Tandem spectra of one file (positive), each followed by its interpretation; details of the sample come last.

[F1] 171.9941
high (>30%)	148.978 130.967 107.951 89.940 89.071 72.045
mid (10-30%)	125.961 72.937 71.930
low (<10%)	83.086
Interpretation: Reads as inorganic or metal-containing ion. It comes off at 220 s.

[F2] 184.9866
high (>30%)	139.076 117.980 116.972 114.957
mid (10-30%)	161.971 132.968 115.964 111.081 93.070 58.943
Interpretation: Reads as inorganic or metal-containing ion. It comes off at 219 s.

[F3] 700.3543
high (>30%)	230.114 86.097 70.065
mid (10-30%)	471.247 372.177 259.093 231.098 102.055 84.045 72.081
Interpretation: [M+H]+ of C30H49N7O12; a weak lead is CCC(C)C(NC(=O)C(CCC(=O)O)NC(=O)C(N)CCC(=O)O)C(=O)NC(C(=O)N1CCCC1C(=O)NC(CC(N)=O)C(=O)O)C(C)C or something close to it. Class: Carboxylic acids and derivatives. It comes off at 221 s.
Chance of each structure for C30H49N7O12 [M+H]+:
- 54% CCC(C)C(NC(=O)C(CCC(=O)O)NC(=O)C(N)CCC(=O)O)C(=O)NC(C(=O)N1CCCC1C(=O)NC(CC(N)=O)C(=O)O)C(C)C
- 46% not listed
Annotated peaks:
- 70.065: C4H8N+
- 72.081: C4H10N+
- 84.045: C4H6NO+
- 86.097: C5H12N+
- 102.055: C4H8NO2+
- 230.114: C9H16N3O4+
- 231.098: C9H15N2O5+
- 259.093: C10H15N2O6+

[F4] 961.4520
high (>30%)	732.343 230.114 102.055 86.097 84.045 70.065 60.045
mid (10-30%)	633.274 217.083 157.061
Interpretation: [M+H]+ of C39H64N10O18; a weak lead is CCC(C)C(NC(=O)C(CCC(=O)O)NC(=O)C(CCC(=O)O)NC(=O)C(CO)NC(=O)C(CO)NC(=O)C(N)CO)C(=O)NC(C(=O)N1CCCC1C(=O)NC(CC(N)=O)C(=O)O)C(C)C or something close to it. Class: Carboxylic acids and derivatives. It comes off at 222 s.
Chance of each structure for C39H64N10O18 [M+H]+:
- 12% CCC(C)C(NC(=O)C(CCC(=O)O)NC(=O)C(CCC(=O)O)NC(=O)C(CO)NC(=O)C(CO)NC(=O)C(N)CO)C(=O)NC(C(=O)N1CCCC1C(=O)NC(CC(N)=O)C(=O)O)C(C)C
- 3% CC(C)CC(NC(=O)C(CCC(=O)O)NC(=O)C(CCC(=O)O)NC(=O)C(CO)NC(=O)C(CO)NC(=O)C(N)CO)C(=O)NC(C(=O)N1CCCC1C(=O)NC(CC(N)=O)C(=O)O)C(C)C (in silico)
- 85% not listed
Annotated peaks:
- 60.045: C2H6NO+
- 70.065: C4H8N+
- 84.045: C4H6NO+
- 86.097: C5H12N+
- 102.055: C4H8NO2+
- 157.061: C6H9N2O3+
- 230.114: C9H16N3O4+

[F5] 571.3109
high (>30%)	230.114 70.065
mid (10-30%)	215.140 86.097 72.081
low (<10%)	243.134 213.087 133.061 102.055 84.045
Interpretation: Small ions: 102.055 C4H8NO2+, 86.097 C5H12N+, 84.045 C4H6NO+, 72.081 C4H10N+, 70.065 C4H8N+. It comes off at 218 s.

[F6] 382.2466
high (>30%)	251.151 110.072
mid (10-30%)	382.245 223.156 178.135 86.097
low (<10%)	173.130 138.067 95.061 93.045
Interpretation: [M+H]+ of C18H31N5O4; a weak lead is CCC(C)C(N)C(=O)NC(Cc1cnc[nH]1)C(=O)NC(CC(C)C)C(=O)O or something close to it. It comes off at 213 s.
Chance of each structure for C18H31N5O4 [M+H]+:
- 15% CC(C)CC(N)C(=O)NC(Cc1cnc[nH]1)C(=O)NC(CC(C)C)C(=O)O
- 9% CCC(C)C(NC(=O)C(Cc1cnc[nH]1)NC(=O)C(N)CC(C)C)C(=O)O
- 5% CCC(C)C(N)C(=O)NC(Cc1cnc[nH]1)C(=O)NC(CC(C)C)C(=O)O
- 4% CCC(C)C(N)C(=O)NC(Cc1cnc[nH]1)C(=O)NC(C(=O)O)C(C)CC
- 67% not listed
Annotated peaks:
- 86.097: C5H12N+
- 93.045: C5H5N2+
- 95.061: C5H7N2+
- 110.072: C5H8N3+
- 138.067: C6H8N3O+
- 173.130: C8H17N2O2+
- 178.135: C10H16N3+
- 223.156: C11H19N4O+
- 251.151: C12H19N4O2+
- 382.245: C18H32N5O4+ (precursor)

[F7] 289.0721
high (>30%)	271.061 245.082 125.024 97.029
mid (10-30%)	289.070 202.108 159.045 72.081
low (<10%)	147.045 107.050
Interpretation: Likely formula C15H12O6 ([M+H]+, ion C15H13O6+). It comes off at 223 s.
Annotated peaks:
- 97.029: C5H5O2+
- 107.050: C7H7O+
- 125.024: C6H5O3+
- 147.045: C9H7O2+
- 159.045: C10H7O2+
- 245.082: C14H13O4+ (CO2 lost)
- 271.061: C15H11O5+ (H2O lost)
- 289.070: C15H13O6+ (precursor)

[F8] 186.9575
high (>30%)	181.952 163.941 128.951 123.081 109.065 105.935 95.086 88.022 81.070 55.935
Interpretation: Reads as inorganic or metal-containing ion. It comes off at 211 s.

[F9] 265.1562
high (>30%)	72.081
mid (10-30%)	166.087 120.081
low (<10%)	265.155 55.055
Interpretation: Likely Valylphenylalanine, CC(C)C(N)C(=O)NC(Cc1ccccc1)C(=O)O or a close isomer (C14H20N2O3, [M+H]+). Class: Carboxylic acids and derivatives. It comes off at 222 s.
Chance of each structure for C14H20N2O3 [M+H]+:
- 77% Valylphenylalanine, CC(C)C(N)C(=O)NC(Cc1ccccc1)C(=O)O
- 23% not listed
Annotated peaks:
- 55.055: C4H7+
- 72.081: C4H10N+
- 120.081: C8H10N+
- 166.087: C9H12NO2+ (C5H9NO lost)
- 265.155: C14H21N2O3+ (precursor)

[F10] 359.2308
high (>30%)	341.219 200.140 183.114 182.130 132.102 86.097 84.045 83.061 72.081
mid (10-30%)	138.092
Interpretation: [M+H]+ of C16H30N4O5; a weak lead is Gln-Val-Leu, CC(C)CC(NC(=O)C(NC(=O)C(N)CCC(N)=O)C(C)C)C(=O)O or something close to it. It comes off at 221 s.
Chance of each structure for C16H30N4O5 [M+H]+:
- 33% Gln-Val-Leu, CC(C)CC(NC(=O)C(NC(=O)C(N)CCC(N)=O)C(C)C)C(=O)O
- 12% Gln-Val-Ile, CCC(C)C(NC(=O)C(NC(=O)C(N)CCC(N)=O)C(C)C)C(=O)O
- 55% not listed
Annotated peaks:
- 72.081: C4H10N+
- 83.061: C4H7N2+
- 84.045: C4H6NO+
- 86.097: C5H12N+
- 132.102: C6H14NO2+
- 138.092: C8H12NO+
- 182.130: C9H16N3O+
- 183.114: C9H15N2O2+
- 200.140: C9H18N3O2+
- 341.219: C16H29N4O4+ (H2O lost)

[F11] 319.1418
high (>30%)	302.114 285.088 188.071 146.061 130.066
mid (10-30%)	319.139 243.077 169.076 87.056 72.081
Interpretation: Likely Asn-Trp, NC(=O)CC(N)C(=O)NC(Cc1c[nH]c2ccccc12)C(=O)O or a close isomer (C15H18N4O4, [M+H]+). Class: Carboxylic acids and derivatives. It comes off at 209 s.
Chance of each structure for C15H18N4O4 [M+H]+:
- 73% Asn-Trp, NC(=O)CC(N)C(=O)NC(Cc1c[nH]c2ccccc12)C(=O)O
- 27% not listed
Annotated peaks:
- 72.081: C4H10N+
- 87.056: C3H7N2O+
- 130.066: C9H8N+
- 146.061: C9H8NO+
- 169.076: C11H9N2+
- 188.071: C11H10NO2+
- 243.077: C13H11N2O3+ (C2H8N2O lost)
- 302.114: C15H16N3O4+ (NH3 lost)
- 319.139: C15H19N4O4+ (precursor)

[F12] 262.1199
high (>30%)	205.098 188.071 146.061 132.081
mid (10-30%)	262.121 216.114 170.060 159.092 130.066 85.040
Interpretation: [M+H]+ of C13H15N3O3; a weak lead is Glycyl-tryptophan, NCC(=O)NC(Cc1c[nH]c2ccccc12)C(=O)O or something close to it. Class: Carboxylic acids and derivatives. It comes off at 210 s.
Chance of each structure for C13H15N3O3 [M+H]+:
- 67% Glycyl-tryptophan, NCC(=O)NC(Cc1c[nH]c2ccccc12)C(=O)O
- 33% not listed
Annotated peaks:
- 85.040: C3H5N2O+
- 130.066: C9H8N+
- 132.081: C9H10N+
- 146.061: C9H8NO+
- 159.092: C10H11N2+
- 170.060: C11H8NO+ (C2H8N2O2 lost)
- 188.071: C11H10NO2+ (C2H6N2O lost)
- 205.098: C11H13N2O2+ (C2H3NO lost)
- 216.114: C12H14N3O+ (CH2O2 lost)
- 262.121: C13H16N3O3+ (precursor)

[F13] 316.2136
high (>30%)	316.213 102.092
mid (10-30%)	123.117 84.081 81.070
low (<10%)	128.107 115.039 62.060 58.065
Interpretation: Likely formula C16H29NO5 ([M+H]+, ion C16H30NO5+). Class: Fatty Acyls. It comes off at 222 s.
Chance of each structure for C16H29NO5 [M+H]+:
- 11% COC(=O)CCC(=O)OCCN1C(C)(C)CC(O)CC1(C)C
- 3% CC1(C)CC(OC(=O)CCCC(=O)O)CC(C)(C)N1CCO (in silico)
- 3% COC(=O)CCC(=O)OC1CC(C)(C)N(CCO)C(C)(C)C1 (in silico)
- 83% not listed
Annotated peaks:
- 62.060: C2H8NO+
- 81.070: C6H9+
- 84.081: C5H10N+
- 102.092: C5H12NO+
- 115.039: C5H7O3+
- 123.117: C9H15+
- 128.107: C7H14NO+
- 316.213: C16H30NO5+ (precursor)

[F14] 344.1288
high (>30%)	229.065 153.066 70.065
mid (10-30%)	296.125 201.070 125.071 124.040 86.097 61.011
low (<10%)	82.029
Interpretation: Mass differences fit CH4S to 296.125. Small ions: 86.097 C5H12N+, 82.029 C4H4NO+, 70.065 C4H8N+. Formula candidates: C14H22N3O5S+, score 0.28. It comes off at 208 s.

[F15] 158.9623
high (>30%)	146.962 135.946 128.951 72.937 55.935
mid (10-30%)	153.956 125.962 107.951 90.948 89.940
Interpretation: Reads as inorganic or metal-containing ion. It comes off at 220 s.

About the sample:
Species: Mus musculus
Mass spectrometer: Q Exactive
Data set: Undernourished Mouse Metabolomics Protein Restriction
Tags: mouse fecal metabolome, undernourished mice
